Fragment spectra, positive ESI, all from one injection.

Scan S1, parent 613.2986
> 70 % at m/z 613.298 [C32H46NaO10+ precursor].
30–70 % at m/z 295.167 267.171.
10–30 % at m/z 265.159 [C19H21O+] 525.245 553.275 [C30H42NaO8+] 311.161 503.260 313.179 355.191 277.155 237.159 253.162 [C11H25O6+].
≤ 10 % at m/z 133.104 195.118 [C15H15+] 211.114 [C15H15O+] 296.167 554.281.
What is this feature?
C32H46NaO10+; most likely C32H46O10 as [M+Na]+. No structure assigned. Retention time: 9.0 min.

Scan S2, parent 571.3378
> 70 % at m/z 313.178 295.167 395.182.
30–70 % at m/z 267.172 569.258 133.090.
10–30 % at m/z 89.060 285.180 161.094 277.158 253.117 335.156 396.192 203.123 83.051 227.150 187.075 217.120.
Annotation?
Low-mass fragments fit 89.060 C4H9O2+, 83.051 C5H7O+. Retention time: 9.1 min.

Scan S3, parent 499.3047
> 70 % at m/z 499.305 [C30H43O6+ precursor].
30–70 % at m/z 313.179 [C20H25O3+].
10–30 % at m/z 295.168 [C20H23O2+] 151.111 [C10H15O+] 314.180.
≤ 10 % at m/z 251.144 [C18H19O+] 267.174 [C19H23O+] 225.126 [C16H17O+] 269.154 [C18H21O2+] 209.099 [C8H17O6+] 249.162 [C19H21+] 285.182 [C19H25O2+] 296.177 223.112 [C16H15O+] 195.120 197.096 [C14H13O+] 277.159 [C20H21O+] 331.191 [C20H27O4+].
What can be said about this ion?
Ion formula probably C30H43O6+. Another ion of the same compound would help confirm this. Retention time: 9.5 min.

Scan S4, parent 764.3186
> 70 % at m/z 255.076 [C14H11N2O3+].
10–30 % at m/z 313.177 256.079.
≤ 10 % at m/z 295.167 314.182 237.064 257.079 355.188 120.044 296.170 510.246.
Identity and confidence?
Ion formula probably C43H46N3O10+. Retention time: 9.6 min.

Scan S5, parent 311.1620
> 70 % at m/z 311.164 [C20H23O3+ precursor].
10–30 % at m/z 293.151 [C20H21O2+] 265.160 [C19H21O+].
≤ 10 % at m/z 281.155 [C19H21O2+] 181.100 [C14H13+] 195.117 [C15H15+] 251.134 251.110 223.113 [C16H15O+] 249.127 [C18H17O+] 275.144 [C20H19O+] 253.122 [C17H17O2+] 223.145 235.103 211.114 199.110 [C14H15O+] 265.119 [C18H17O2+] 197.129.
Best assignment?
Ion formula probably C20H23O3+. Retention time: 9.8 min.

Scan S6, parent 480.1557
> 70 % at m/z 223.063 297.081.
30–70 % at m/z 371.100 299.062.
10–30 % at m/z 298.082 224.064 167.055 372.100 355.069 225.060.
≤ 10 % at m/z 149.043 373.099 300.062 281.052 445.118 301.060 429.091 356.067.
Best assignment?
Likely siloxane background ion. Retention time: 9.9 min.

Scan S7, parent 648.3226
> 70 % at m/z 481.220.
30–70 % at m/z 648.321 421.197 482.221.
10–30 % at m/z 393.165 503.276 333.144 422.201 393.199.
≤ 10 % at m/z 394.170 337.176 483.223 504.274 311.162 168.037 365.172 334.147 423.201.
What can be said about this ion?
No confident match or formula. Retention time: 11.0 min.

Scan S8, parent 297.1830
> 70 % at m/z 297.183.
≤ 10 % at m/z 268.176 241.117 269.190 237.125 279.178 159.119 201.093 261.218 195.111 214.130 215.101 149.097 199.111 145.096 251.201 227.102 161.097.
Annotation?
Ion formula C20H25O2+; adduct and structure open. This scan alone may not settle the call. Retention time: 11.1 min.

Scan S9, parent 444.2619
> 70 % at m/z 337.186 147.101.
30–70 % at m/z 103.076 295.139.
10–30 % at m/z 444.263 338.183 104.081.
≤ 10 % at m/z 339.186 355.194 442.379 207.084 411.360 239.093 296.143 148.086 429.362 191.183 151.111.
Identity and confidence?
Tentative formulas, best first: C22H38NO8+ (score 0.19, explains 83%). Retention time: 11.4 min.

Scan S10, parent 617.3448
> 70 % at m/z 617.341 [C36H50NaO7+ precursor].
30–70 % at m/z 423.215 335.158 [C20H24NaO3+].
10–30 % at m/z 424.218 295.171 [C20H23O2+] 336.161.
≤ 10 % at m/z 217.127 313.177 317.147 111.041 [C4H8NaO2+] 296.166 99.013 378.937 425.208 [C27H30NaO3+] 505.297 121.108 240.179 253.158.
Annotation?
Ion formula probably C36H50NaO7+. Another ion of the same compound would help confirm this. Retention time: 11.6 min.

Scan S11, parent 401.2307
> 70 % at m/z 313.179 [C20H25O3+] 295.169 [C20H23O2+].
30–70 % at m/z 401.233 [C24H33O5+ precursor].
10–30 % at m/z 178.070 314.179 227.139 171.080 [C12H11O+] 189.089 [C12H13O2+] 267.173 [C19H23O+] 277.156 311.161 [C20H23O3+] 300.917 199.111 [C14H15O+] 268.168 296.168 290.199 142.052.
≤ 10 % at m/z 161.093.
What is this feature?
Ion formula probably C24H33O5+. Retention time: 11.6 min.

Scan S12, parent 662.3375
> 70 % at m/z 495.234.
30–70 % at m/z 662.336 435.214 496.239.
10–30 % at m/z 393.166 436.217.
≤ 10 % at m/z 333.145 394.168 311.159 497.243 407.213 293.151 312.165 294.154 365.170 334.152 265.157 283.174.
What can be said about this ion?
Tentative formulas, best first: C31H52NO14+ (score 0.19, explains 100%). Retention time: 11.6 min.

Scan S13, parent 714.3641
> 70 % at m/z 311.162 [C20H23O3+].
30–70 % at m/z 115.055 [C9H7+] 209.096 [C15H13O+] 293.153 [C20H21O2+].
10–30 % at m/z 312.166 265.158 [C19H21O+] 637.313 [C40H45O7+] 161.095 [C11H13O+] 283.168 [C19H23O2+] 275.140 [C20H19O+].
≤ 10 % at m/z 131.049 [C9H7O+] 294.155 371.182 227.105 [C15H15O2+] 638.316 189.091 [C12H13O2+] 210.100 237.161 [C18H21+].
Identity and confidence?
C42H52NO9+; most likely C42H48O9 as [M+NH4]+. No structure assigned. Retention time: 11.8 min.

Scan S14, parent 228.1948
> 70 % at m/z 175.147 [C13H19+] 193.157 [C13H21O+] 228.195 [C13H26NO2+ precursor].
30–70 % at m/z 109.102 [C8H13+] 95.085 [C7H11+] 168.036 211.167 [C13H23O2+] 83.087 [C6H11+] 151.148 [C11H19+].
10–30 % at m/z 111.080 [C7H11O+] 133.102 [C10H13+] 149.059 147.117 [C11H15+] 211.093 97.101 [C7H13+] 151.013 150.060 174.133.
What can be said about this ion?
C13H26NO2+; most likely C13H22O2 as [M+NH4]+. No structure assigned. Retention time: 11.9 min.

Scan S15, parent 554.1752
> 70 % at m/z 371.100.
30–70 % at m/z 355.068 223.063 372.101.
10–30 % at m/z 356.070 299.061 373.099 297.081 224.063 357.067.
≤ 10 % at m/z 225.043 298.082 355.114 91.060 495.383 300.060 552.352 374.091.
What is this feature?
Likely siloxane background ion. Retention time: 12.0 min.

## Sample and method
Mass spectrometer: Maxis II q-TOF
Preparation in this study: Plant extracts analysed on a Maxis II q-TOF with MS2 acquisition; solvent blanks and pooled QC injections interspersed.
Run type: pooled QC
Project: Various plant parts
MassIVE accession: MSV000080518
